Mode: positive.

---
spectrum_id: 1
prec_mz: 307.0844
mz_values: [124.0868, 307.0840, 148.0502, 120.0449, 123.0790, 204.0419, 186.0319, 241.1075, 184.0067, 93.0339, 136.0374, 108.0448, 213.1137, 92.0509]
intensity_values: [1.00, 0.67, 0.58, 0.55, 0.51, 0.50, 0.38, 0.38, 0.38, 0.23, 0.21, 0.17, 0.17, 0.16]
ann: ["C6H10N3+ (*Nc1nc(C)cc(C)n1)", "C13H15N4O3S+ (precursor)", "C7H6N3O+", "C7H6NO+ (*c1ccc(NC=O)cc1)", "C6H9N3+•", "C9H6N3O3+", "C11H6O3+•", "C13H13N4O+", "C7H6NO3S+ (*S(=O)(=O)c1ccc(NC=O)cc1)", "C6H5O+", "C5H4N4O+•", "C6H6NO+", "C12H13N4+", null]
[M+H]+ of C13H14N4O3S, probably Cc1cc(C)nc(NS(=O)(=O)c2ccc(NC=O)cc2)n1. It comes off at 3.4 min.
Candidates for C13H14N4O3S [M+H]+, with the chance of each: Cc1cc(C)nc(NS(=O)(=O)c2ccc(NC=O)cc2)n1 0.71; not listed 0.29

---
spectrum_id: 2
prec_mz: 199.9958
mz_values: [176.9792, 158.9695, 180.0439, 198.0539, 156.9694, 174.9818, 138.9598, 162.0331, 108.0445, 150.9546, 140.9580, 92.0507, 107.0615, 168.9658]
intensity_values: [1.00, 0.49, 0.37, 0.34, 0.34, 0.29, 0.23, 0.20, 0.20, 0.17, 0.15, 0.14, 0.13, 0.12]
Probably not a sample metabolite as such: calcium adduct ion, CaC10H8S+. It comes off at 3.5 min.

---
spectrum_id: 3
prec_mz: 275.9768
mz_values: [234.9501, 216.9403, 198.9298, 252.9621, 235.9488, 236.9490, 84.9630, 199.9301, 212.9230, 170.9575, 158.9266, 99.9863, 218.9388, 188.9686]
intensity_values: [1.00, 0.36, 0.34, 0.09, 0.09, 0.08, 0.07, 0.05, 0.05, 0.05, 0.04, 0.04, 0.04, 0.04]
Reads as inorganic or metal-containing ion. It comes off at 4.0 min.

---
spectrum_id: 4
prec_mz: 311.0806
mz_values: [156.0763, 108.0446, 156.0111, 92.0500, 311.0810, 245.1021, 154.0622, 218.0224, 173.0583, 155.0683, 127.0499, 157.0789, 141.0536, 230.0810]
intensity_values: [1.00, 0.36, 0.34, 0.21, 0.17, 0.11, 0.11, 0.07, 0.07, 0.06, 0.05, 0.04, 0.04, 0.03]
ann: ["C6H10N3O2+ (*Nc1cc(OC)nc(OC)n1)", "C6H6NO+", "C6H6NO2S+ (*S(=O)(=O)c1ccc(N)cc1)", "C6H6N+ (*c1ccc(N)cc1)", "C12H15N4O4S+ (precursor)", "C12H13N4O2+", "C6H8N3O2+ (*Nc1cc(OC)nc(OC)n1)", "C6H8N3O4S+ (*S(=O)(=O)Nc1cc(OC)nc(OC)n1)", null, null, "C5H7N2O2+", null, null, null]
[M+H]+ of C12H14N4O4S, probably Sulfadimethoxine, COc1cc(NS(=O)(=O)c2ccc(N)cc2)nc(OC)n1. It comes off at 4.4 min.
Candidates for C12H14N4O4S [M+H]+, with the chance of each: Sulfadimethoxine, COc1cc(NS(=O)(=O)c2ccc(N)cc2)nc(OC)n1 0.79; sulphamoprine, COc1cc(OC)nc(NS(=O)(=O)c2ccc(N)cc2)n1 0.09; Sulfadoxine, COc1ncnc(NS(=O)(=O)c2ccc(N)cc2)c1OC 0.05; not listed 0.07

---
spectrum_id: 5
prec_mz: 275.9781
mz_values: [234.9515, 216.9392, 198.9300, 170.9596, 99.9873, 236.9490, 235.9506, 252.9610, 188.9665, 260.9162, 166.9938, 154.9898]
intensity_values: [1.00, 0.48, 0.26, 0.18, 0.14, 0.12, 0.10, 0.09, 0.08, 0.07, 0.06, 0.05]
Reads as inorganic or metal-containing ion. It comes off at 4.6 min.

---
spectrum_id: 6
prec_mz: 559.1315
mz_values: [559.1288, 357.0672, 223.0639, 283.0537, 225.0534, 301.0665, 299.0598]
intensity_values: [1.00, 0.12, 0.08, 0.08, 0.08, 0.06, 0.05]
Reads as siloxane background ion. A better scan would help confirm this. It comes off at 8.7 min.

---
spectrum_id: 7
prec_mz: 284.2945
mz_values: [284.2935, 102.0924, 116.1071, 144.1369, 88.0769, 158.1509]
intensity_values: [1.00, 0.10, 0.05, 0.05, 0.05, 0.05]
ann: ["C18H38NO+ (precursor)", "C5H12NO+", "C6H14NO+", null, "C4H10NO+", null]
Ion C18H38NO+, likely [M+H]+ of C18H37NO; structure open. Likely class: Fatty Acyls. It comes off at 8.7 min.
Candidates for C18H37NO [M+H]+, with the chance of each: N-decyloctanamide, CCCCCCCCCCNC(=O)CCCCCCC 0.30; N-nonylnonanamide, CCCCCCCCCNC(=O)CCCCCCCC 0.17; N-tridecylpentanamide, CCCCCCCCCCCCCNC(=O)CCCC 0.11; N-ethylpalmitamide, CCCCCCCCCCCCCCCC(=O)NCC 0.11; not listed 0.31

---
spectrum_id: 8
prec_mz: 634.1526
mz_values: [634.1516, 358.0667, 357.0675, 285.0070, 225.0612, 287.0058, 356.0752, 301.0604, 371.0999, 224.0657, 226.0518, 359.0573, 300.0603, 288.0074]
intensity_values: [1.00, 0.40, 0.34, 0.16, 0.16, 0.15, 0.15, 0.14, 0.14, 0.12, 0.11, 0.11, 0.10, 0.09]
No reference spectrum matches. Formula candidates: C30H29NNaO13+ (100% of fragment height). It comes off at 9.3 min.

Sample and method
Organism or sample type: Mus musculus
Instrument: maXis
Preparation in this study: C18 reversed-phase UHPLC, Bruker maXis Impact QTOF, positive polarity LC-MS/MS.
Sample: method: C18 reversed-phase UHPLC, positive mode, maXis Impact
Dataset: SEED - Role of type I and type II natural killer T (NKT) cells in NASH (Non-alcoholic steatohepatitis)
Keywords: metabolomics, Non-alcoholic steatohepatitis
